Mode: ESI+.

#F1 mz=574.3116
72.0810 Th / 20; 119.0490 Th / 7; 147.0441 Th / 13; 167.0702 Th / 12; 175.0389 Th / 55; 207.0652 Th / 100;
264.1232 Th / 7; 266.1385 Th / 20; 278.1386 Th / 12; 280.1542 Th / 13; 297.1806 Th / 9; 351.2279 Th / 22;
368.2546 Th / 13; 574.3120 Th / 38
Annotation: Likely formula C30H43N3O8 ([M+H]+, ion C30H44N3O8+). (p = 0.85). It comes off at 185 s.
Structure candidates for C30H43N3O8 [M+H]+, most likely first: COc1cc(C=CC(=O)NCCCCNCCCCNC(=O)CCc2cc(OC)c(O)c(OC)c2)cc(OC)c1O (in silico) (0.19); something else (0.81)
Peaks: 574.3120 C30H44N3O8+ precursor; 368.2546 C19H34N3O4+; 351.2279 C19H31N2O4+; 297.1806 C15H25N2O4+; 280.1542 C15H22NO4+; 278.1386 C15H20NO4+; 266.1385 C14H20NO4+; 264.1232 C14H18NO4+; 207.0652 C11H11O4+; 175.0389 C10H7O3+; 167.0702 C9H11O3+; 147.0441 C9H7O2+; 119.0490 C8H7O+; 72.0810 C4H10N+

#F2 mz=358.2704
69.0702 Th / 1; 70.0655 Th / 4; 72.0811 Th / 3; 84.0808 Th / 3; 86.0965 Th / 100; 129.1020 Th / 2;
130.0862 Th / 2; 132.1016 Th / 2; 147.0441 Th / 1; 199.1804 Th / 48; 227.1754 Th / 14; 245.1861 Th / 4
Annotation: Likely formula C18H35N3O4 ([M+H]+, ion C18H36N3O4+). (p = 0.99). It comes off at 188 s.
Structure candidates for C18H35N3O4 [M+H]+, most likely first: Leu-leu-leu, CC(C)CC(N)C(=O)NC(CC(C)C)C(=O)NC(CC(C)C)C(=O)O (0.15); Ile-Ile-Ile, CCC(C)C(N)C(=O)NC(C(=O)NC(C(=O)O)C(C)CC)C(C)CC (0.04); something else (0.81)
Peaks: 245.1861 C12H25N2O3+; 227.1754 C12H23N2O2+; 199.1804 C11H23N2O+; 86.0965 C5H12N+; 70.0655 C4H8N+

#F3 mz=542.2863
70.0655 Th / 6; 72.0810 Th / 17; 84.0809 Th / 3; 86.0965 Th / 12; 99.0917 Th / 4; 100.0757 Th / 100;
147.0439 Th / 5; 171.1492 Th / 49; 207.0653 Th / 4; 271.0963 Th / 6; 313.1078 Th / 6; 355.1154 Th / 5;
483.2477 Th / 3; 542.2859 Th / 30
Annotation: Likely formula C29H39N3O7 ([M+H]+, ion C29H40N3O7+). (p = 0.84). It comes off at 191 s.
Peaks: 542.2859 C29H40N3O7+ precursor; 313.1078 C18H17O5+; 271.0963 C16H15O4+; 171.1492 C9H19N2O+; 147.0439 C9H7O2+; 100.0757 C5H10NO+; 86.0965 C5H12N+; 72.0810 C4H10N+; 70.0655 C4H8N+

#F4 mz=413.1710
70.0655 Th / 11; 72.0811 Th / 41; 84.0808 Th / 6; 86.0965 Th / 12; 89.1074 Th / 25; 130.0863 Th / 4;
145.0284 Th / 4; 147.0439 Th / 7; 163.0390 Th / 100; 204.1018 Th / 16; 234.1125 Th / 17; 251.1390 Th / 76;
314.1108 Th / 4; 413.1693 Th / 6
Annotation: Tentatively Dicaffeoylputrescine, O=C(C=Cc1ccc(O)c(O)c1)NCCCCNC(=O)C=Cc1ccc(O)c(O)c1 (C22H24N2O6, [M+H]+). Class: Cinnamic acids and derivatives. (p = 0.62). It comes off at 196 s.
Structure candidates for C22H24N2O6 [M+H]+, most likely first: Dicaffeoylputrescine, O=C(C=Cc1ccc(O)c(O)c1)NCCCCNC(=O)C=Cc1ccc(O)c(O)c1 (0.62); something else (0.38)
Peaks: 413.1693 C22H25N2O6+ precursor; 251.1390 C13H19N2O3+; 234.1125 C13H16NO3+; 204.1018 C12H14NO2+; 163.0390 C9H7O3+; 147.0439 C9H7O2+; 145.0284 C9H5O2+; 89.1074 C4H13N2+; 86.0965 C5H12N+; 84.0808 C5H10N+; 72.0811 C4H10N+; 70.0655 C4H8N+

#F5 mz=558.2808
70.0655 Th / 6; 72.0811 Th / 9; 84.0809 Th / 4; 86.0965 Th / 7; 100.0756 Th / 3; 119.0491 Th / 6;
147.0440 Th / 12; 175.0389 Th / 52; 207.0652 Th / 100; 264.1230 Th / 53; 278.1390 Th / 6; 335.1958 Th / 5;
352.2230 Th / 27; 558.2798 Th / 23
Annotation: Tentatively N(1),N(8)-bis(sinapoyl)-spermidine, COc1cc(C=CC(=O)NCCCCNCCCNC(=O)C=Cc2cc(OC)c(O)c(OC)c2)cc(OC)c1O or a related isomer (C29H39N3O8, [M+H]+). (p = 0.51). It comes off at 199 s.
Structure candidates for C29H39N3O8 [M+H]+, most likely first: N(1),N(8)-bis(sinapoyl)-spermidine, COc1cc(C=CC(=O)NCCCCNCCCNC(=O)C=Cc2cc(OC)c(O)c(OC)c2)cc(OC)c1O (0.40); COc1cc(C=CC(=O)NCCCCN(CCCN)C(=O)C=Cc2cc(OC)c(O)c(OC)c2)cc(OC)c1O (0.11); COc1cc(C=CC(=O)NCCCN(CCCCN)C(=O)C=Cc2cc(OC)c(O)c(OC)c2)cc(OC)c1O (0.09); something else (0.40)
Peaks: 558.2798 C29H40N3O8+ precursor; 352.2230 C18H30N3O4+; 335.1958 C18H27N2O4+; 278.1390 C15H20NO4+; 264.1230 C14H18NO4+; 207.0652 C11H11O4+; 175.0389 C10H7O3+; 147.0440 C9H7O2+; 119.0491 C8H7O+; 86.0965 C5H12N+; 72.0811 C4H10N+; 70.0655 C4H8N+

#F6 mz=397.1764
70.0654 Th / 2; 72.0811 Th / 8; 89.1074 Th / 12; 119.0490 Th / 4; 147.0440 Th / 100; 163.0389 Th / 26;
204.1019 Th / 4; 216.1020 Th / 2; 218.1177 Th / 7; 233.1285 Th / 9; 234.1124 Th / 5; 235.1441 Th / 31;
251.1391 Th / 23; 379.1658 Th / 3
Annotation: [M+H]+ of C22H24N2O5, probably O=C(C=Cc1ccc(O)cc1)NCCCCNC(=O)C=Cc1ccc(O)c(O)c1. (p = 0.74). It comes off at 201 s.
Structure candidates for C22H24N2O5 [M+H]+, most likely first: O=C(C=Cc1ccc(O)cc1)NCCCCNC(=O)C=Cc1ccc(O)c(O)c1 (0.74); something else (0.26)
Peaks: 251.1391 C13H19N2O3+ (piece *NCCCCNC(=O)C=Cc1ccc(O)c(O)c1); 235.1441 C13H19N2O2+ (piece *NCCCCNC(=O)C=Cc1ccc(O)cc1); 234.1124 C13H16NO3+ (piece *CCCCNC(=O)C=Cc1ccc(O)c(O)c1); 233.1285 C13H17N2O2+ (piece *NCCCCNC(=O)C=Cc1ccc(O)cc1); 218.1177 C13H16NO2+ (piece *CCCCNC(=O)C=Cc1ccc(O)cc1); 204.1019 C12H14NO2+ (piece *CCCNC(=O)C=Cc1ccc(O)cc1); 163.0389 C9H7O3+ caffeoyl acylium; 147.0440 C9H7O2+ coumaroyl acylium; 89.1074 C4H13N2+; 72.0811 C4H10N+

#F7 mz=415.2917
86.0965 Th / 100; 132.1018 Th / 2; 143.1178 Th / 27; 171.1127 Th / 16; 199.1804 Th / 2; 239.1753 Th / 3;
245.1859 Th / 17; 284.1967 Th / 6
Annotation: Tentatively CC(C)CC(NC(=O)C(CC(C)C)NC(=O)C(NC(=O)C(C)N)C(C)C)C(=O)O or a related isomer (C20H38N4O5, [M+H]+). Class: Polypeptides. (p = 0.51). It comes off at 206 s.
Peaks: 284.1967 C14H26N3O3+; 245.1859 C12H25N2O3+; 171.1127 C8H15N2O2+; 143.1178 C7H15N2O+; 86.0965 C5H12N+

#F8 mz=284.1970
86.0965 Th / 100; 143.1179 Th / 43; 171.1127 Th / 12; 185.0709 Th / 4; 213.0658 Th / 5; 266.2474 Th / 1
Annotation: Tentative composition C14H26N3O3+. Possibly formed in the source. (p = 0.71). It comes off at 207 s.
Peaks: 171.1127 C8H15N2O2+; 143.1179 C7H15N2O+; 86.0965 C5H12N+

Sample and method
Source given for the study: environmental samples
Acquired on: Q Exactive
Method: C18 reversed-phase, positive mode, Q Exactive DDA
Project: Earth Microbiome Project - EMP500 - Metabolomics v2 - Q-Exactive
